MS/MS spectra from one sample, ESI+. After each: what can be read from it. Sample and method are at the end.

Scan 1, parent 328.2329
89.0599/100 C4H9O2+ | 283.1753/81 C12H27O7+ (loss of C2H7N) |
133.0861/69 C6H13O3+ (loss of C8H21NO4) | 177.1125/19 C8H17O4+ (loss of C6H17NO3) |
104.1069/4
ID: Tentatively CCOCCOCCOCCOCCOCCOCCO (C14H30O7, [M+NH4]+). (p = 0.63). RT 95 s.
Possible structures for C14H30O7 [M+NH4]+ (probability): CCOCCOCCOCCOCCOCCOCCO 0.63; other 0.37

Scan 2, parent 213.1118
167.0705/100 C9H11O3+ (loss of C2H6O) | 213.1101/27 C11H17O4+ (precursor) |
168.1019/14 | 107.0493/10 C7H7O+ (loss of C4H10O3) |
153.0913/8 C9H13O2+ (loss of C2H4O2) | 88.0759/8 |
195.1018/7 C11H15O3+ (loss of H2O) | 125.0599/7 C7H9O2+ (loss of C4H8O2) |
140.1069/4 | 151.0391/3 |
93.0697/3
ID: Best ion formula, uncertain: C11H17O4+. This scan alone may not settle the call. (p = 0.78). RT 96 s.
Possible structures for C11H16O4 [M+H]+ (probability): 6,7-dihydroxy-2-propyl-2,4-octadien-4-olide, CCCC1=CC(=CC(O)C(C)O)OC1=O 0.10; other 0.90

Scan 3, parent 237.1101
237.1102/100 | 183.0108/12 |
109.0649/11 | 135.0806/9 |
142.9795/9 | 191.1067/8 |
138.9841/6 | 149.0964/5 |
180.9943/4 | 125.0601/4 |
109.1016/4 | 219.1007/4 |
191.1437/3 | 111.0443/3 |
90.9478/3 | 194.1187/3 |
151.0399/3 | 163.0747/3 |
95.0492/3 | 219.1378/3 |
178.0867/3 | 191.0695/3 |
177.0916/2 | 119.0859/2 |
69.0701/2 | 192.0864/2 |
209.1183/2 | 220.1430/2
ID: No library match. No formula scored well. Losses from the precursor: H2O to 219.1007, C2H6O to 191.0695. Fragments with one fitting formula: 125.0601 C7H9O2+, 111.0443 C6H7O2+, 109.1016 C8H13+, 109.0649 C7H9O+, 95.0492 C6H7O+, 69.0701 C5H9+. RT 93 s.

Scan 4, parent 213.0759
167.0704/100 C9H11O3+ (loss of CH2O2) | 168.1023/20 |
88.0759/9 | 107.0492/9 C7H7O+ (loss of C3H6O4) |
153.0917/8 | 95.0493/8 C6H7O+ (loss of C4H6O4) |
195.1010/5 | 140.1073/5 |
151.0393/5 C8H7O3+ (loss of C2H6O2) | 69.0703/4 C5H9+ (loss of C5H4O5) |
153.0553/4 C8H9O3+ (loss of C2H4O2) | 67.0545/4 C5H7+ (loss of C5H6O5) |
125.0600/4 | 116.9666/4 |
97.0647/4 | 168.0734/3 |
93.0699/3 | 121.1014/3 |
113.0232/3 | 56.9653/3 |
99.0438/3 | 213.0765/3 C10H13O5+ (precursor)
ID: Ion C10H13O5+, likely [M+H]+ of C10H12O5; structure open. (p = 0.83). RT 95 s.

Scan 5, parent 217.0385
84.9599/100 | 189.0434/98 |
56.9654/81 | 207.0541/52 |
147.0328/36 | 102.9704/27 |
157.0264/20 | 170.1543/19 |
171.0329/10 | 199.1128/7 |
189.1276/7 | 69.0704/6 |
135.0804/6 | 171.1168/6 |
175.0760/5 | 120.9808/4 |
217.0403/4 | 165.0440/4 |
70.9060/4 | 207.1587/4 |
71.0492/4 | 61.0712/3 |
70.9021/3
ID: Probably not a sample metabolite as such: calcium adduct ion, CaC7H13O5+. (p = 0.69). RT 90 s.

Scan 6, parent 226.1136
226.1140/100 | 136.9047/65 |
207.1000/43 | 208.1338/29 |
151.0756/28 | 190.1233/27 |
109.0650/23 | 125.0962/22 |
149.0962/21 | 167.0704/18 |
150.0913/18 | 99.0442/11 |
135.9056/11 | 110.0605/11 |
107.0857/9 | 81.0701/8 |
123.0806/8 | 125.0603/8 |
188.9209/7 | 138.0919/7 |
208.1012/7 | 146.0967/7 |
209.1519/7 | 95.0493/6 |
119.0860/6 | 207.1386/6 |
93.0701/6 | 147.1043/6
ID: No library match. No formula scored well. Fragments with one fitting formula: 150.0913 C9H12NO+, 149.0962 C10H13O+. RT 101 s.

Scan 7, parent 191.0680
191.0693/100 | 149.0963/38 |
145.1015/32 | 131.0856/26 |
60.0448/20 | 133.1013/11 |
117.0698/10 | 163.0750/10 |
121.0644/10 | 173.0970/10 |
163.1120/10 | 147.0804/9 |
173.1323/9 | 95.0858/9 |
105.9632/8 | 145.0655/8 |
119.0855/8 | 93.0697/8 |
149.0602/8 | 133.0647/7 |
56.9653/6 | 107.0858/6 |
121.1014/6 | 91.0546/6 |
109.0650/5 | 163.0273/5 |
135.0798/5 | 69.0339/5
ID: Best ion formula, uncertain: C9H12NaO3+. Another ion of the same compound would help confirm this. RT 93 s.

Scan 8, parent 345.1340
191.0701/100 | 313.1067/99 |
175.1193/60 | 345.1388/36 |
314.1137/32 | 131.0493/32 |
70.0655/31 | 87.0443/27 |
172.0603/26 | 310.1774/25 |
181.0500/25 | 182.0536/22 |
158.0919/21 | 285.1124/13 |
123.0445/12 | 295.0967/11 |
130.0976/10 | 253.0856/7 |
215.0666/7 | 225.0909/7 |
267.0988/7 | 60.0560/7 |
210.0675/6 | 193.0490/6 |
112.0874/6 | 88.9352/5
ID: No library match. No formula scored well. Losses from the precursor: C2H4O2 to 285.1124. Fragments with one fitting formula: 158.0919 C6H12N3O2+, 130.0976 C5H12N3O+, 123.0445 C7H7O2+, 112.0874 C5H10N3+, 87.0443 C4H7O2+, 70.0655 C4H8N+. Possible markers: 70.0655 (proline immonium). RT 97 s.

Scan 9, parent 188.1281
74.0240/100 C2H4NO2+ (loss of C7H14O) | 115.1119/38 C7H15O+ (loss of C2H3NO2) |
99.0805/33 C6H11O+ (loss of C3H7NO2) | 142.1228/32 C8H16NO+ (loss of CH2O2) |
71.0859/18 C5H11+ (loss of C4H7NO3) | 97.1013/16 C7H13+ (loss of C2H5NO3) |
155.0340/15 | 127.0391/8 |
55.0548/7 C4H7+ (loss of C5H11NO3) | 128.1071/4 C7H14NO+ (loss of C2H4O2) |
188.1284/4 C9H18NO3+ (precursor) | 156.0376/3 |
141.0548/3
ID: Tentatively 2-amino-4-oxononanoic acid, CCCCCC(=O)CC(N)C(=O)O (C9H17NO3, [M+H]+). Class: Carboxylic acids and derivatives. (p = 0.68). RT 100 s.
Possible structures for C9H17NO3 [M+H]+ (probability): 2-amino-4-oxononanoic acid, CCCCCC(=O)CC(N)C(=O)O 0.68; other 0.32

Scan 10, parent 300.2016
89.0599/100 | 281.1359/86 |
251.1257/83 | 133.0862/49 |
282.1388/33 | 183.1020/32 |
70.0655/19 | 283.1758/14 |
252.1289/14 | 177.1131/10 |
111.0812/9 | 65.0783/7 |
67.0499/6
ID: [M+NH4]+ of C12H26O7, probably Hexaethylene glycol, OCCOCCOCCOCCOCCOCCO. RT 107 s.

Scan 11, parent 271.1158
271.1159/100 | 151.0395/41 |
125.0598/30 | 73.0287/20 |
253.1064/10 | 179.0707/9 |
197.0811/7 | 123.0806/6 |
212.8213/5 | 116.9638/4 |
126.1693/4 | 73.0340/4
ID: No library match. No formula scored well. Losses from the precursor: H2O to 253.1064. Fragments with one fitting formula: 125.0598 C7H9O2+, 73.0287 C3H5O2+. RT 89 s.

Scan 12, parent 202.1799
62.0605/100 C2H8NO+ (loss of C9H16O) | 202.1804/29 C11H24NO2+ (precursor) |
123.1169/17 C9H15+ (loss of C2H9NO2) | 83.0857/15 C6H11+ (loss of C5H13NO2) |
81.0701/13 C6H9+ (loss of C5H15NO2) | 57.0704/13 C4H9+ (loss of C7H15NO2) |
169.0499/11 | 102.0915/10 C5H12NO+ (loss of C6H12O) |
156.1389/5 C9H18NO+ (loss of C2H6O) | 170.0162/5 |
85.0649/4 C5H9O+ (loss of C6H15NO) | 146.1176/4 |
170.0538/4 | 185.0480/3 |
67.0548/3
ID: [M+H]+ of C11H23NO2, probably 4-Hydroxy-1-(2-hydroxyethyl)-2,2,6,6-tetramethylpiperidine, CC1(C)CC(O)CC(C)(C)N1CCO. (p = 0.82). RT 106 s.
Possible structures for C11H23NO2 [M+H]+ (probability): 4-Hydroxy-1-(2-hydroxyethyl)-2,2,6,6-tetramethylpiperidine, CC1(C)CC(O)CC(C)(C)N1CCO 0.82; other 0.18

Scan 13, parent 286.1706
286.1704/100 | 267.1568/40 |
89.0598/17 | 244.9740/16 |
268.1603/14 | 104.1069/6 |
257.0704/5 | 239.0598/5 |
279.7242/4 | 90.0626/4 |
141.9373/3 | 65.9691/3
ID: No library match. No formula scored well. RT 100 s.

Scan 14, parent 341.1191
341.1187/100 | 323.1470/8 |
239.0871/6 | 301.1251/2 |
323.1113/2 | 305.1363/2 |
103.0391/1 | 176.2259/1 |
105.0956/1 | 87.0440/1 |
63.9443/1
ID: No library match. No formula scored well. Fragments with one fitting formula: 103.0391 C4H7O3+, 87.0440 C4H7O2+. RT 105 s.

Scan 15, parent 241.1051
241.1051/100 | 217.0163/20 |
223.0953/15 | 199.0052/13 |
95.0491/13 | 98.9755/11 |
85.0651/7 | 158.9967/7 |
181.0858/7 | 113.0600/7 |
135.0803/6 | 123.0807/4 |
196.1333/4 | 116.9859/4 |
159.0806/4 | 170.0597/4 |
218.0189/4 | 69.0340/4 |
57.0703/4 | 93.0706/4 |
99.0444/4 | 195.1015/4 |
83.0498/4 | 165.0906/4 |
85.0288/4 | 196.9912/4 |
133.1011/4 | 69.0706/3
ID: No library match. No formula scored well. Losses from the precursor: H2O to 223.0953. Fragments with one fitting formula: 135.0803 C9H11O+, 133.1011 C10H13+, 113.0600 C6H9O2+, 99.0444 C5H7O2+, 95.0491 C6H7O+, 85.0651 C5H9O+, 85.0288 C4H5O2+, 83.0498 C5H7O+, 69.0340 C4H5O+, 57.0703 C4H9+. RT 101 s.

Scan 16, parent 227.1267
227.1269/100 C12H19O4+ (precursor) | 136.9045/48 |
167.0703/26 C9H11O3+ (loss of C3H8O) | 125.0963/22 C8H13O+ (loss of C4H6O3) |
109.0649/21 C7H9O+ (loss of C5H10O3) | 151.0751/11 C9H11O2+ (loss of C3H8O2) |
125.0595/10 C7H9O2+ (loss of C5H10O2) | 188.9198/9 |
177.0547/8 | 108.0809/8 |
93.0697/7 C7H9+ (loss of C5H10O4) | 99.0442/7 C5H7O2+ (loss of C7H12O2) |
190.1235/7 | 216.9180/7 |
209.1376/6 | 164.8994/6 |
121.0648/6 C8H9O+ (loss of C4H10O3) | 150.0907/6 |
95.0859/6 C7H11+ (loss of C5H8O4) | 95.0493/6 C6H7O+ (loss of C6H12O3) |
81.0696/5 C6H9+ (loss of C6H10O4) | 111.0808/5 C7H11O+ (loss of C5H8O3) |
56.9654/5 | 69.0338/5 C4H5O+ (loss of C8H14O3) |
170.1412/5 | 83.9127/4 |
64.0619/4
ID: Best ion formula, uncertain: C12H19O4+. The call may need more than this one scan. (p = 0.55). RT 99 s.

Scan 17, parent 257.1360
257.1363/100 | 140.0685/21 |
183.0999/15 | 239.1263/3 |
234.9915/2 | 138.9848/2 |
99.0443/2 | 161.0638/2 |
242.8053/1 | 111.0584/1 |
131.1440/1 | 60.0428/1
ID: Ion C11H22NaO5+, likely [M+Na]+ of C11H22O5; structure open. RT 102 s.

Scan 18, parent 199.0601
140.0470/100 C7H8O3+• | 95.0492/37 C6H7O+ (loss of C3H4O4) |
74.0968/21 | 136.9044/17 |
155.0710/16 C8H11O3+ (loss of CO2) | 181.0858/14 |
123.0442/14 C7H7O2+ (loss of C2H4O3) | 189.0441/12 |
180.1020/11 | 71.0495/10 C4H7O+ (loss of C5H4O4) |
153.0911/9 | 139.0752/9 |
181.0495/9 C9H9O4+ (loss of H2O) | 93.0700/8 C7H9+ (loss of C2H2O5) |
81.0701/5 C6H9+ (loss of C3H2O5) | 84.9598/5 |
100.0757/5 | 56.9652/5 |
112.0758/5 | 135.0808/5 |
152.1074/4 | 111.0805/4 C7H11O+ (loss of C2O4) |
97.0649/4 C6H9O+ (loss of C3H2O4) | 163.0755/4 |
69.0339/4 | 172.0760/4 |
90.9479/4 | 171.1168/3
ID: [M+H]+ of C9H10O5; a weak lead is Syringic acid, COc1cc(C(=O)O)cc(OC)c1O or something close to it. (p = 0.65). RT 95 s.
Possible structures for C9H10O5 [M+H]+ (probability): Syringic acid, COc1cc(C(=O)O)cc(OC)c1O 0.33; 3-Hydroxy-4,5-dimethoxybenzoic acid, COc1cc(C(=O)O)cc(O)c1OC 0.19; other 0.48

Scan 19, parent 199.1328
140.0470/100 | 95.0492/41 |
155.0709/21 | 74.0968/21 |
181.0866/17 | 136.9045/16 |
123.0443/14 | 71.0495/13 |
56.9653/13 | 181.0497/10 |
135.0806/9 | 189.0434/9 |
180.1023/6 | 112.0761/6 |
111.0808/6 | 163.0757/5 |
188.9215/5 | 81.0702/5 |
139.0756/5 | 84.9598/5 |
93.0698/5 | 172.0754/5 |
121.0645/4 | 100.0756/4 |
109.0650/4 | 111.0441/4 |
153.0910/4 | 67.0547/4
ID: Ion C11H19O3+, likely [M+H]+ of C11H18O3; structure open. RT 94 s.

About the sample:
Acquired on: Q Exactive
Study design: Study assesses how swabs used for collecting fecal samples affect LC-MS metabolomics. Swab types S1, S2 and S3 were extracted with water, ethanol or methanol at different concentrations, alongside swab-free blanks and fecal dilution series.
Method: C18 RP-UHPLC Q Exactive positive
Run type: blank
Project: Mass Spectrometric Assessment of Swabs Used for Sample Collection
Tags: Swab, metabolomics, GNPS, feces
